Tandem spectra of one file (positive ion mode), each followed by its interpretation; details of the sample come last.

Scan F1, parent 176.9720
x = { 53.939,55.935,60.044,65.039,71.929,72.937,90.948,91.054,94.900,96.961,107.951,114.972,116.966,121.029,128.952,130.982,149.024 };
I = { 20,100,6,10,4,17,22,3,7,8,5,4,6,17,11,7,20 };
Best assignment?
Reads as inorganic or metal-containing ion. RT 9.2 min.

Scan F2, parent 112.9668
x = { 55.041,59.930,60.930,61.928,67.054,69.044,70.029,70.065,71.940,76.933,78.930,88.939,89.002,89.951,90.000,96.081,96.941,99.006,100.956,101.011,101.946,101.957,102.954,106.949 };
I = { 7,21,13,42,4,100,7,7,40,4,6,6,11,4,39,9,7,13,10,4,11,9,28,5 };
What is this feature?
Reads as inorganic or metal-containing ion. RT 9.3 min.

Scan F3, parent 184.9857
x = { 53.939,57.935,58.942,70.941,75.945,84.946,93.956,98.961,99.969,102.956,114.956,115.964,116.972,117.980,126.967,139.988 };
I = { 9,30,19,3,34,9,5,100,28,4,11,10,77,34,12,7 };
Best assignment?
Reads as inorganic or metal-containing ion. RT 9.3 min.

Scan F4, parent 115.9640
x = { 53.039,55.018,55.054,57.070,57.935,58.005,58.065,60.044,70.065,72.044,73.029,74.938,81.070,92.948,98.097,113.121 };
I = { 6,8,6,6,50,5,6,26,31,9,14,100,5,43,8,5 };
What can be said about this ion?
Probably not a sample metabolite as such: nickel adduct ion, NiC2H4NO+. RT 9.2 min.

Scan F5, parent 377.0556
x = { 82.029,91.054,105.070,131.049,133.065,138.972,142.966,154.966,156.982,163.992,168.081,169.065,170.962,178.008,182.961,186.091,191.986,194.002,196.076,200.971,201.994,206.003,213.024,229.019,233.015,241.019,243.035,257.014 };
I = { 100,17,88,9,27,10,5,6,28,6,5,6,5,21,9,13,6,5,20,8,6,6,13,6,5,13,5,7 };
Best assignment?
Tentative formulas, best first: C15H13N4O6S+ (100% of fragment height). Fragments with one fitting formula: 105.070 C8H9+, 91.054 C7H7+, 82.029 C4H4NO+. Often a marker: 91.054 (benzyl or tropylium); isomers are possible. RT 9.3 min.

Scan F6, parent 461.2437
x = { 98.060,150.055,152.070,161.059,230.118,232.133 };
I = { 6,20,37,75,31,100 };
ion = ["C5H8NO+","C8H8NO2+","C8H10NO2+","C10H9O2+","C14H16NO2+","C14H18NO2+"]
What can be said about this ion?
Tentative composition C28H33N2O4+. RT 9.3 min.

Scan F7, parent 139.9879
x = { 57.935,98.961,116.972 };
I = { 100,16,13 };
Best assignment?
Reads as inorganic or metal-containing ion. RT 9.3 min.

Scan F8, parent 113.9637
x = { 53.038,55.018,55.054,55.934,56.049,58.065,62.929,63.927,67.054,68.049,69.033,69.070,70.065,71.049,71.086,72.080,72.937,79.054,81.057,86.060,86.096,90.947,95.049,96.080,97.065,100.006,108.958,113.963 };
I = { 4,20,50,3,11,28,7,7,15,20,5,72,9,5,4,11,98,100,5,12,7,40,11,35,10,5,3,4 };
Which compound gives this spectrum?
Unknown. RT 9.3 min.

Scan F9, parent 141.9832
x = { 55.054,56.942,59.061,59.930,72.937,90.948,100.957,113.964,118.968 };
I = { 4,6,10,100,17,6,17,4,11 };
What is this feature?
Reads as inorganic or metal-containing ion. RT 9.2 min.

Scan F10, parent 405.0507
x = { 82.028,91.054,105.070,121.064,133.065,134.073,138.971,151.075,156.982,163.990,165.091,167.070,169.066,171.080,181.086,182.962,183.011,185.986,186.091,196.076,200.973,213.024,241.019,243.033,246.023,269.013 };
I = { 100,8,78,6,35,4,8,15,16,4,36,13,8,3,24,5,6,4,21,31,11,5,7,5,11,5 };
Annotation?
Fragments with one fitting formula: 167.070 C9H11O3+, 165.091 C10H13O2+, 151.075 C9H11O2+, 121.064 C8H9O+, 105.070 C8H9+, 91.054 C7H7+, 82.028 C4H4NO+. RT 9.3 min.

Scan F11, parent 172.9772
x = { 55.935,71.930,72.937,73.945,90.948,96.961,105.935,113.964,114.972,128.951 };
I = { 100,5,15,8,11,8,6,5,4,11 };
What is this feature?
Reads as inorganic or metal-containing ion. RT 9.3 min.

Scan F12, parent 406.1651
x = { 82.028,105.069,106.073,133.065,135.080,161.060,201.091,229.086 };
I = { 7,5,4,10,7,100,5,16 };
ion = ["C4H4NO+","C8H9+","","C9H9O+","C9H11O+","C10H9O2+","C13H13O2+","C14H13O3+"]
Annotation?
Tentative composition C24H24NO5+. RT 9.3 min.

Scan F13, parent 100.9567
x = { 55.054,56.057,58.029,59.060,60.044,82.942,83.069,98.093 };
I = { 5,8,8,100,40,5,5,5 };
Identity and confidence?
Unassigned. RT 9.2 min.

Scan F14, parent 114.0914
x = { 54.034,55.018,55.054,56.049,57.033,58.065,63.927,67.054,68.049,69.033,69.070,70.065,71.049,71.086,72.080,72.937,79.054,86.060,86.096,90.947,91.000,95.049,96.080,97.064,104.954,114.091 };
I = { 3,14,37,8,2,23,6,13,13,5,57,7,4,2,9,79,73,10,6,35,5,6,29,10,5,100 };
ion = ["C3H4N+ (loss of C3H8O)","C3H3O+ (loss of C3H9N)","C4H7+ (loss of C2H5NO)","C3H6N+ (loss of C3H6O)","","C3H8N+ (loss of C3H4O)","","C5H7+ (loss of CH5NO)","C4H6N+ (loss of C2H6O)","C4H5O+ (loss of C2H7N)","C5H9+ (loss of CH3NO)","C4H8N+ (loss of C2H4O)","C4H7O+ (loss of C2H5N)","","C4H10N+ (loss of C2H2O)","","C6H7+ (loss of H2O + NH3)","C4H8NO+ (loss of C2H4)","C5H12N+ (loss of CO)","","","","C6H10N+ (loss of H2O)","C6H9O+ (loss of NH3)","","C6H12NO+ precursor"]
Identity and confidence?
C6H12NO+; most likely C6H11NO as [M+H]+. No structure assigned. RT 9.3 min.
Candidates, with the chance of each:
- Caprolactam, OC1=NCCCCC1 as [M+H]+ 0.12
- Aminocaproic acid, NCCCCCC(=O)O as [M+H-H2O]+ 0.04
- Leucine, CC(C)CC(N)C(=O)O as [M+H-H2O]+ 0.04
- 3-iminohexan-2-one, CCCC(=N)C(C)=O as [M+H]+ 0.03
- other 0.77

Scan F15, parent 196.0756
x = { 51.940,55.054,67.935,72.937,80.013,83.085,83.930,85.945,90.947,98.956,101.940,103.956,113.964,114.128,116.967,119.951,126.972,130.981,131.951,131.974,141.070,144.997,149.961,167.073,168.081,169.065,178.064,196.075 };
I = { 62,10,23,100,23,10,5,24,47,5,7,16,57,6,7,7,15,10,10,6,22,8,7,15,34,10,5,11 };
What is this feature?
Tentative composition C13H10NO+. Much of the strong signal is not assigned to this ion. RT 9.4 min.

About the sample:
Source: Piper
Mass spectrometer: Orbitrap ID-X
Study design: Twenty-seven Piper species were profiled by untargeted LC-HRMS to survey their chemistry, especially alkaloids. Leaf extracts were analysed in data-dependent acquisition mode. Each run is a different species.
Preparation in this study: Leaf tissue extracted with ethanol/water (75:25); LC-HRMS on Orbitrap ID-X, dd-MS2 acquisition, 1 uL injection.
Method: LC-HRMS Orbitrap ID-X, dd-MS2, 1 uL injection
Material: leaf
Extract: ethanol/water 75:25
Project: Piper Plants LC-HRMS Screening
